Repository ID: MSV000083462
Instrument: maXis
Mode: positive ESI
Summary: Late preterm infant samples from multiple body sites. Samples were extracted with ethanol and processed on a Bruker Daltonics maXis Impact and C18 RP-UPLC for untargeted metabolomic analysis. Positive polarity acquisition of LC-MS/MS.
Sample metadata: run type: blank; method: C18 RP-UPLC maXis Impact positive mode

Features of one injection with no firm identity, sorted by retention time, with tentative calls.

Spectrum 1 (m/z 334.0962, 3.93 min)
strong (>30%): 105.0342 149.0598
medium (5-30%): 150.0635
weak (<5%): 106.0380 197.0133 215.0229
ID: Formula: undetermined. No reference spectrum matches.

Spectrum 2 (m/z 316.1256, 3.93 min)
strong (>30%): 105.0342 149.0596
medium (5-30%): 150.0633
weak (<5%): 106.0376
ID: [M+H]+ of C18H18O5, probably Diethylene glycol dibenzoate, O=C(OCCOCCOC(=O)c1ccccc1)c1ccccc1. The selected precursor is its M+1 isotope peak.

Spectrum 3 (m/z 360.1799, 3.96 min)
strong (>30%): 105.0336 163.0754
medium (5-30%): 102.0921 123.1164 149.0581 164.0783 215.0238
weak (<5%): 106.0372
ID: Tentatively Di(propylene glycol) dibenzoate, CC(COCC(C)OC(=O)c1ccccc1)OC(=O)c1ccccc1 (C20H22O5, [M+NH4]+). Class: Benzene and substituted derivatives.
Chance of each structure for C20H22O5 [M+NH4]+: Di(propylene glycol) dibenzoate, CC(COCC(C)OC(=O)c1ccccc1)OC(=O)c1ccccc1 0.62; 2-(2-benzoyloxypropoxy)propyl benzoate, CC(COC(=O)c1ccccc1)OCC(C)OC(=O)c1ccccc1 0.14; 2-(1-benzoyloxypropan-2-yloxy)propyl benzoate, CC(COC(=O)c1ccccc1)OC(C)COC(=O)c1ccccc1 0.06; 3-(3-benzoyloxypropoxy)propyl benzoate, O=C(OCCCOCCCOC(=O)c1ccccc1)c1ccccc1 0.04; other 0.14
Fragment ions: 105.0336 C7H5O+; 123.1164 C9H15+; 149.0581 C9H9O2+; 163.0754 C10H11O2+

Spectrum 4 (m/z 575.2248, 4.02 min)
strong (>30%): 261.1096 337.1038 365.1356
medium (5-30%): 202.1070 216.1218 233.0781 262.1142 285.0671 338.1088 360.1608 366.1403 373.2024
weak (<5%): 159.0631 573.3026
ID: Likely formula C31H36O9 ([M+Na]+, ion C31H36NaO9+).
Fragment ions: 233.0781 C11H14NaO4+

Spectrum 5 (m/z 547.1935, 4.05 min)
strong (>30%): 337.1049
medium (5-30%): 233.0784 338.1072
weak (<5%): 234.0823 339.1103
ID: Ranked ion formulas (unconfirmed): C26H31N2O11+ (100% of fragment height). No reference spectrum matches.

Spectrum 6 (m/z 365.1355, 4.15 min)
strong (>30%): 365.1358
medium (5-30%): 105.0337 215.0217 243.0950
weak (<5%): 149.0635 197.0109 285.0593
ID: Ion formula probably C20H22NaO5+. This scan alone may not settle the call.

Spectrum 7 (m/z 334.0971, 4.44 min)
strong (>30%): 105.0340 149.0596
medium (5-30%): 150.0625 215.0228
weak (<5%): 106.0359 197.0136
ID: Formula: undetermined. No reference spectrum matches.

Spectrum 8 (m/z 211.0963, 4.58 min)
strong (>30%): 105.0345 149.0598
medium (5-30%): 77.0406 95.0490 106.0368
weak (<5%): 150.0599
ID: [M+H]+ of C11H14O4, probably 2-(2-Hydroxyethoxy)ethyl benzoate, O=C(OCCOCCO)c1ccccc1. Class: Benzene and substituted derivatives.
Chance of each structure for C11H14O4 [M+H]+: 2-(2-Hydroxyethoxy)ethyl benzoate, O=C(OCCOCCO)c1ccccc1 0.75; other 0.25
Fragment ions: 95.0490 C6H7O+; 105.0345 C7H5O+ benzoyl; 149.0598 C9H9O2+ (piece *CCOC(=O)c1ccccc1)

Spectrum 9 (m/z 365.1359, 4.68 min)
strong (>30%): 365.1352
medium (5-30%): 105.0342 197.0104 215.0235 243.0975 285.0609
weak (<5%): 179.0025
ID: Ion formula probably C20H22NaO5+. This scan alone may not settle the call.

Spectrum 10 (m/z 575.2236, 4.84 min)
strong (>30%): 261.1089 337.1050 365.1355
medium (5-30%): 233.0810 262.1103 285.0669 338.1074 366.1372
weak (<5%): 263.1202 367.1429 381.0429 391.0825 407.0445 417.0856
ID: Likely formula C31H36O9 ([M+Na]+, ion C31H36NaO9+).
Fragment ions: 261.1089 C13H18NaO4+

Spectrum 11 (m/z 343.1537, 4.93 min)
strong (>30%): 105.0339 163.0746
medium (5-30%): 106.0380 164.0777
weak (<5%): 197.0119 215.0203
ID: Tentatively Di(propylene glycol) dibenzoate, CC(COCC(C)OC(=O)c1ccccc1)OC(=O)c1ccccc1 (C20H22O5, [M+H]+). Class: Benzene and substituted derivatives.
Chance of each structure for C20H22O5 [M+H]+: Di(propylene glycol) dibenzoate, CC(COCC(C)OC(=O)c1ccccc1)OC(=O)c1ccccc1 0.61; 2-(2-benzoyloxypropoxy)propyl benzoate, CC(COC(=O)c1ccccc1)OCC(C)OC(=O)c1ccccc1 0.11; 3-(3-benzoyloxypropoxy)propyl benzoate, O=C(OCCCOCCCOC(=O)c1ccccc1)c1ccccc1 0.10; 2-(1-benzoyloxypropan-2-yloxy)propyl benzoate, CC(COC(=O)c1ccccc1)OC(C)COC(=O)c1ccccc1 0.09; other 0.09
Fragment ions: 105.0339 C7H5O+; 163.0746 C10H11O2+

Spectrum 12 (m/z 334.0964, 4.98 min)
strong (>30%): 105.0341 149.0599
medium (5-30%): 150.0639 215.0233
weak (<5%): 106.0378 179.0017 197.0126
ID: Formula: undetermined. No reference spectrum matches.

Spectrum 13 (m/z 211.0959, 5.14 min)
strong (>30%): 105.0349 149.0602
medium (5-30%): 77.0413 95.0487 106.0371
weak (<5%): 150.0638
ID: [M+H]+ of C11H14O4, probably 2-(2-Hydroxyethoxy)ethyl benzoate, O=C(OCCOCCO)c1ccccc1. Class: Benzene and substituted derivatives.
Chance of each structure for C11H14O4 [M+H]+: 2-(2-Hydroxyethoxy)ethyl benzoate, O=C(OCCOCCO)c1ccccc1 0.74; other 0.26
Fragment ions: 95.0487 C6H7O+; 105.0349 C7H5O+ benzoyl; 149.0602 C9H9O2+ (piece *CCOC(=O)c1ccccc1)

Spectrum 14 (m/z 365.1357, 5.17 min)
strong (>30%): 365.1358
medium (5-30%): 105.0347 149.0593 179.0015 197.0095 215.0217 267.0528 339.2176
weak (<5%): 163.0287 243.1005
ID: Ion formula probably C20H22NaO5+. This scan alone may not settle the call.

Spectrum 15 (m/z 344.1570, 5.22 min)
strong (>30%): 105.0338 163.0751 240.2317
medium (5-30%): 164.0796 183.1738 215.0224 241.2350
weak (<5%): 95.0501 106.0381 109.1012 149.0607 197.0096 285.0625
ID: Ion formula probably C20H23O5+. The selected precursor is its M+1 isotope peak.

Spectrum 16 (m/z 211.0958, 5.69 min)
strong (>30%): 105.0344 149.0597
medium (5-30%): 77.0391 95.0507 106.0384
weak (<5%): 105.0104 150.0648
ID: [M+H]+ of C11H14O4, probably 2-(2-Hydroxyethoxy)ethyl benzoate, O=C(OCCOCCO)c1ccccc1. Class: Benzene and substituted derivatives.
Chance of each structure for C11H14O4 [M+H]+: 2-(2-Hydroxyethoxy)ethyl benzoate, O=C(OCCOCCO)c1ccccc1 0.74; other 0.26
Fragment ions: 77.0391 C6H5+ phenyl; 95.0507 C6H7O+; 105.0344 C7H5O+ benzoyl; 149.0597 C9H9O2+ (piece *CCOC(=O)c1ccccc1)

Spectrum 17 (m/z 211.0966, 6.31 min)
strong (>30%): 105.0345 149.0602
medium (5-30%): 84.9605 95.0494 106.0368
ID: [M+H]+ of C11H14O4, probably 2-(2-Hydroxyethoxy)ethyl benzoate, O=C(OCCOCCO)c1ccccc1. Class: Benzene and substituted derivatives.
Chance of each structure for C11H14O4 [M+H]+: 2-(2-Hydroxyethoxy)ethyl benzoate, O=C(OCCOCCO)c1ccccc1 0.74; other 0.26
Fragment ions: 95.0494 C6H7O+; 105.0345 C7H5O+ benzoyl; 149.0602 C9H9O2+ (piece *CCOC(=O)c1ccccc1)

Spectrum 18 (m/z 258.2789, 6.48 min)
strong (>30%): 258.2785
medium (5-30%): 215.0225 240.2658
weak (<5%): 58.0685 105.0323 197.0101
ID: Ion formula probably C16H36NO+.

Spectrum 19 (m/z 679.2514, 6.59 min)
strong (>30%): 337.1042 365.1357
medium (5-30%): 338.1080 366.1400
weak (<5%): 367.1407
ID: Ion formula probably C38H40NaO10+. Another ion of the same compound would help confirm this.

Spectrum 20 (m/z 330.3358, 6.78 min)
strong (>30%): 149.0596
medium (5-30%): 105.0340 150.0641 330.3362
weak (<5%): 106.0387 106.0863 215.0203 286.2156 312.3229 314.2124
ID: Composition C20H44NO2+; not identified further.

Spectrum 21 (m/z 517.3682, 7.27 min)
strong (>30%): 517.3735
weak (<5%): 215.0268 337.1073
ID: Ion formula probably C26H54NaO8+. This scan alone may not settle the call.

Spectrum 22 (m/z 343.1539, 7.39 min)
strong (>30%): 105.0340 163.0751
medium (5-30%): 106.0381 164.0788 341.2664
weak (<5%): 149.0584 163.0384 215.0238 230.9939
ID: Tentatively Di(propylene glycol) dibenzoate, CC(COCC(C)OC(=O)c1ccccc1)OC(=O)c1ccccc1 (C20H22O5, [M+H]+). Class: Benzene and substituted derivatives.
Chance of each structure for C20H22O5 [M+H]+: Di(propylene glycol) dibenzoate, CC(COCC(C)OC(=O)c1ccccc1)OC(=O)c1ccccc1 0.60; 2-(2-benzoyloxypropoxy)propyl benzoate, CC(COC(=O)c1ccccc1)OCC(C)OC(=O)c1ccccc1 0.11; 3-(3-benzoyloxypropoxy)propyl benzoate, O=C(OCCCOCCCOC(=O)c1ccccc1)c1ccccc1 0.10; 2-(1-benzoyloxypropan-2-yloxy)propyl benzoate, CC(COC(=O)c1ccccc1)OC(C)COC(=O)c1ccccc1 0.09; other 0.10
Fragment ions: 105.0340 C7H5O+; 163.0751 C10H11O2+

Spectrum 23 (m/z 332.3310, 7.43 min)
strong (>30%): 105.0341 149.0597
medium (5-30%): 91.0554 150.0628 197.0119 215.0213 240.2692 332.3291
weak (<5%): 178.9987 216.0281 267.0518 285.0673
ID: Ion formula probably C23H42N+. Some main peaks are unassigned, so the spectrum may be mixed.

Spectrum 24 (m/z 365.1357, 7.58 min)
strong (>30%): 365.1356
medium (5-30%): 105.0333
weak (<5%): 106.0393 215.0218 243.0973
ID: [M+Na]+ of C20H22O5; a weak lead is Di(propylene glycol) dibenzoate, CC(COCC(C)OC(=O)c1ccccc1)OC(=O)c1ccccc1 or something close to it. This scan alone may not settle the call.
Chance of each structure for C20H22O5 [M+Na]+: Di(propylene glycol) dibenzoate, CC(COCC(C)OC(=O)c1ccccc1)OC(=O)c1ccccc1 0.10; 3-(3-benzoyloxypropoxy)propyl benzoate, O=C(OCCCOCCCOC(=O)c1ccccc1)c1ccccc1 0.05; 2-(2-benzoyloxypropoxy)propyl benzoate, CC(COC(=O)c1ccccc1)OCC(C)OC(=O)c1ccccc1 0.04; [2-(benzoyloxymethyl)-2-(hydroxymethyl)butyl] benzoate, CCC(CO)(COC(=O)c1ccccc1)COC(=O)c1ccccc1 0.03; other 0.78
Fragment ions: 105.0333 C7H5O+; 243.0973 C13H16NaO3+; 365.1356 C20H22NaO5+ precursor

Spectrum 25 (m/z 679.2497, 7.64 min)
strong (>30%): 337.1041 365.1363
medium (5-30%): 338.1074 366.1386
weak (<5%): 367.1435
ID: Ranked ion formulas (unconfirmed): C29H43O18+ (100% of fragment height). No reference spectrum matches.

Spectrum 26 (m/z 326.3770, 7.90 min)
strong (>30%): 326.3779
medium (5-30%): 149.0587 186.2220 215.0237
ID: Likely Didecyl-dimethylammonium, CCCCCCCCCC[N+](C)(C)CCCCCCCCCC or a close isomer (C22H48N, [M]+). Class: Organonitrogen compounds.
Chance of each structure for C22H48N [M]+: Didecyl-dimethylammonium, CCCCCCCCCC[N+](C)(C)CCCCCCCCCC 0.71; other 0.29
Fragment ions: 186.2220 C12H28N+; 326.3779 C22H48N+ precursor

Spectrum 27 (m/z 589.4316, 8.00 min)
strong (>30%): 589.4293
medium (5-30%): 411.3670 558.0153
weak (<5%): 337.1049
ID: Ion formula probably C30H62NaO9+. Another ion of the same compound would help confirm this.

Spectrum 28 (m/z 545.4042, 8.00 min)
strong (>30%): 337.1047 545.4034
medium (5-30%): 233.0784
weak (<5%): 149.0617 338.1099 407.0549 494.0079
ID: Ion formula probably C28H58NaO8+. Another ion of the same compound would help confirm this.

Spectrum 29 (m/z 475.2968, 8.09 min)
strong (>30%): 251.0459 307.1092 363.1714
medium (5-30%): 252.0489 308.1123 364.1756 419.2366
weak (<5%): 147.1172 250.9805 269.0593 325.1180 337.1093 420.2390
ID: Tentatively bis(2,4-ditert-butylphenyl) hydrogen phosphate, CC(C)(C)c1ccc(OP(=O)(O)Oc2ccc(C(C)(C)C)cc2C(C)(C)C)c(C(C)(C)C)c1 (C28H43O4P, [M+H]+). Class: Organic phosphoric acids and derivatives.
Chance of each structure for C28H43O4P [M+H]+: bis(2,4-ditert-butylphenyl) hydrogen phosphate, CC(C)(C)c1ccc(OP(=O)(O)Oc2ccc(C(C)(C)C)cc2C(C)(C)C)c(C(C)(C)C)c1 0.57; other 0.43
Fragment ions: 251.0459 C12H12O4P+; 307.1092 C16H20O4P+; 363.1714 C20H28O4P+; 419.2366 C24H36O4P+
